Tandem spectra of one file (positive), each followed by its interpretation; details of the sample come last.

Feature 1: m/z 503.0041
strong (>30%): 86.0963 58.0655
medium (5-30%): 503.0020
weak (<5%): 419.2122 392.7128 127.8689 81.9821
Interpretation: Fragments with one fitting formula: 86.0963 C5H12N+, 58.0655 C3H8N+. Often a marker: 86.0963 (leucine or isoleucine immonium); isomers are possible. Retention 117 s.

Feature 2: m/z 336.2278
strong (>30%): 336.2278 [precursor] 166.1225 [C10H16NO+ loss of C8H14N2O2] 98.0599 [C5H8NO+]
medium (5-30%): 251.1741 123.9486 112.0758 [C6H10NO+]
weak (<5%): 70.0656 [C4H8N+] 62.0382
Interpretation: Tentative composition C18H30N3O3+. (p = 0.64). Retention 167 s.
Possible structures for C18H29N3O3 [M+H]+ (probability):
- 1-[3,5-bis(2-oxopyrrolidin-1-yl)hexyl]pyrrolidin-2-one, CC(CC(CCN1CCCC1=O)N1CCCC1=O)N1CCCC1=O (0.16)
- none of these (0.84)

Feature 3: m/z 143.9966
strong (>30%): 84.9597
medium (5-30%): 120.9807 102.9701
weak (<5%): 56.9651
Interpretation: Likely calcium adduct ion: CaC4H5N2Na+. (p = 0.80). Retention 189 s.

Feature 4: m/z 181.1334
strong (>30%): 154.1225 [C9H16NO+ loss of HCN] 83.0492 [C5H7O+ loss of C5H10N2] 72.0810 [C4H10N+ loss of C6H7NO]
medium (5-30%): 55.0547 [C4H7+ loss of C6H10N2O]
Interpretation: C10H17N2O+; most likely C10H16N2O as [M+H]+. No structure assigned. (p = 0.72). Retention 202 s.

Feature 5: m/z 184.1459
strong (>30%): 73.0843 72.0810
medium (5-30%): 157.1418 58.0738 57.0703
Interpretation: Fragments with one fitting formula: 72.0810 C4H10N+, 57.0703 C4H9+. Retention 203 s.

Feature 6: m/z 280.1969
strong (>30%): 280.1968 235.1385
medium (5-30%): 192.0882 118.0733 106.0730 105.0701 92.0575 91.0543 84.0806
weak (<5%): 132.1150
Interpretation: Mass differences fit C2H7N to 235.1385. Retention 268 s.

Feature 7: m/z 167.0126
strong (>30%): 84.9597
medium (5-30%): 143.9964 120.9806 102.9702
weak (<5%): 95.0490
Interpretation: Likely calcium adduct ion: CaC5H7N2O2+. (p = 0.89). Retention 364 s.

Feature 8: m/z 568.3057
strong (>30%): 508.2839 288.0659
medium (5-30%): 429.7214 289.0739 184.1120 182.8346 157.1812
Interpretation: Mass differences fit C2H4O2 to 508.2839. Tentative formulas, best first: C36H42NO5+, score 0.55. If C36H42NO5+: fragments: 508.2839 C34H38NO3+, 288.0659 C18H10NO3+, 184.1120 C13H14N+. Retention 452 s.

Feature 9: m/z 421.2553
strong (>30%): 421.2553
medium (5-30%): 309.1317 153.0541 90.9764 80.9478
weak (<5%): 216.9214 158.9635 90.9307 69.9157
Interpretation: Tentative composition C22H38NaO6+. Retention 478 s.

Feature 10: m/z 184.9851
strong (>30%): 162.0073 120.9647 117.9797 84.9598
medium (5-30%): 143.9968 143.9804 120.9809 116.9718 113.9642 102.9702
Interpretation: Reads as inorganic or metal-containing ion. (p = 0.80). Retention 724 s.

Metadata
Instrument: Q Exactive
Method: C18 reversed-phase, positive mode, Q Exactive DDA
Run type: blank
Project: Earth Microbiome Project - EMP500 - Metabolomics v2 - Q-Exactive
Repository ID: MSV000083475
